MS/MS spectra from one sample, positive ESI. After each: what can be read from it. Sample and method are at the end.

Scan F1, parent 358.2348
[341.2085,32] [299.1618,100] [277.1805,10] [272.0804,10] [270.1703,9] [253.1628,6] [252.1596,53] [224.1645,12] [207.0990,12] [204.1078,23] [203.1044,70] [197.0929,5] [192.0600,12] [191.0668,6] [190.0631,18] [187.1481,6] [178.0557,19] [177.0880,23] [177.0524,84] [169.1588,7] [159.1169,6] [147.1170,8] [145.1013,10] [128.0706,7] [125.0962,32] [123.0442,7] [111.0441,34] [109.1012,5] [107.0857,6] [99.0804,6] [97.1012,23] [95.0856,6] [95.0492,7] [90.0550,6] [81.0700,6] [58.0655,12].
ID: Ion formula probably C17H32N3O5+. This scan alone may not settle the call. RT 4.8 min.

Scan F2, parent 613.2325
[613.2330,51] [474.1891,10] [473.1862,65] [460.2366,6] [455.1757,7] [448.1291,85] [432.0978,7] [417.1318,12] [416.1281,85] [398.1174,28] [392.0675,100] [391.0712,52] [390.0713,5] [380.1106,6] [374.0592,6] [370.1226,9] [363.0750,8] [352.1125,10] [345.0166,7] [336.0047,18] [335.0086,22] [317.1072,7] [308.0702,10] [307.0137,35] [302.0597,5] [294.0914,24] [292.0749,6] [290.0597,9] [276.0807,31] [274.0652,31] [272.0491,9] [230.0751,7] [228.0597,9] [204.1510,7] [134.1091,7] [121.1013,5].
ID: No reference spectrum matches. Candidate ion formulas, none certain: C30H37N4O8S+ (100% of fragment height). RT 4.8 min.

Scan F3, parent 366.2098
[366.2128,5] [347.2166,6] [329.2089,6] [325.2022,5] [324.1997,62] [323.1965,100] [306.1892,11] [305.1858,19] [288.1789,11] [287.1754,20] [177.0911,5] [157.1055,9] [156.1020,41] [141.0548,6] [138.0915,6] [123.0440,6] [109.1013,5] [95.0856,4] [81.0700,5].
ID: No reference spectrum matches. No confident formula. Losses from the precursor: C2H2O to 324.1997, C2H4O2 to 306.1892. Low-mass fragments fit 156.1020 C8H14NO2+, 141.0548 C7H9O3+, 138.0915 C8H12NO+, 123.0440 C7H7O2+, 81.0700 C6H9+. RT 4.8 min.

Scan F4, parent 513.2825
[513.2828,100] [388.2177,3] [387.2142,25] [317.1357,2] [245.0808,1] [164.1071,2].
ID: C28H42NaO7+; most likely C28H42O7 as [M+Na]+. No structure assigned. RT 4.8 min.
Peaks: 245.0808 = C14H13O4+; 317.1357 = C16H22NaO5+; 387.2142 = C21H32NaO5+; 513.2828 = C28H42NaO7+ precursor

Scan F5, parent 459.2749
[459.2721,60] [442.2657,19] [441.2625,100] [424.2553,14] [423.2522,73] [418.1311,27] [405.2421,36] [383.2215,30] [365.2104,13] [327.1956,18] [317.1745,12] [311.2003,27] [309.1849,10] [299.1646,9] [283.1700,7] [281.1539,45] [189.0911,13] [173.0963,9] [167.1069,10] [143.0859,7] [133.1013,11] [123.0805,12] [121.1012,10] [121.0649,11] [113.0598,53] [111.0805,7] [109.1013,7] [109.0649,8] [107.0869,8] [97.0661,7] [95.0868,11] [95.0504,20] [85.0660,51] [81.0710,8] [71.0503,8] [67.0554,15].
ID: C27H39O6+; most likely C27H38O6 as [M+H]+. No structure assigned. RT 4.8 min.
Peaks: 109.0649 = C7H9O+; 109.1013 = C8H13+; 111.0805 = C7H11O+; 113.0598 = C6H9O2+; 121.0649 = C8H9O+; 121.1012 = C9H13+; 123.0805 = C8H11O+; 133.1013 = C10H13+; 143.0859 = C11H11+; 167.1069 = C10H15O2+; 173.0963 = C12H13O+; 189.0911 = C12H13O2+; 281.1539 = C19H21O2+; 283.1700 = C19H23O2+; 299.1646 = C19H23O3+; 309.1849 = C21H25O2+; 311.2003 = C21H27O2+; 317.1745 = C19H25O4+; 327.1956 = C21H27O3+; 365.2104 = C24H29O3+ loss of C3H10O3; 383.2215 = C24H31O4+ loss of C3H8O2; 405.2421 = C27H33O3+ loss of 3 H2O; 423.2522 = C27H35O4+ loss of 2 H2O; 441.2625 = C27H37O5+ loss of H2O; 459.2721 = C27H39O6+ precursor

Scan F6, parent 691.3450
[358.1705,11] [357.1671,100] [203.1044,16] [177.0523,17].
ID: Ion formula probably C38H52NaO10+. This ion alone may not settle the call. RT 4.8 min.
Peaks: 177.0523 = C8H10NaO3+; 203.1044 = C11H16NaO2+; 357.1671 = C19H26NaO5+

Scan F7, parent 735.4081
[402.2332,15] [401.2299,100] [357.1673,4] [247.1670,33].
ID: Ion formula probably C41H60NaO10+. This ion alone may not settle the call. RT 4.8 min.
Peaks: 247.1670 = C14H24NaO2+; 357.1673 = C19H26NaO5+; 401.2299 = C22H34NaO5+

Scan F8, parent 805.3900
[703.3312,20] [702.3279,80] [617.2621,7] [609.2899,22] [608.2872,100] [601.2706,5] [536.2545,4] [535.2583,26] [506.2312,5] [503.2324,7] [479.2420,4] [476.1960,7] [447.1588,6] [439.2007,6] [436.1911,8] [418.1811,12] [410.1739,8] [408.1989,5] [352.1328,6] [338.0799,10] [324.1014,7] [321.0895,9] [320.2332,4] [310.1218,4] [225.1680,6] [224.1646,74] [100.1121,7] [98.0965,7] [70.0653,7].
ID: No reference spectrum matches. No confident formula. Low-mass fragments fit 100.1121 C6H14N+, 98.0965 C6H12N+, 70.0653 C4H8N+. RT 4.8 min.

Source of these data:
Mass spectrometer: Q Exactive
Preparation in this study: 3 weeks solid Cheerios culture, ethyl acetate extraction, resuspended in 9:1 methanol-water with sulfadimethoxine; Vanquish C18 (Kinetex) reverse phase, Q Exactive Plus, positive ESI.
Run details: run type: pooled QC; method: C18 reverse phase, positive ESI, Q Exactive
Project: Chemical and Genetic Fungal Diversity
Keywords: LCMS, ALTERNARIA
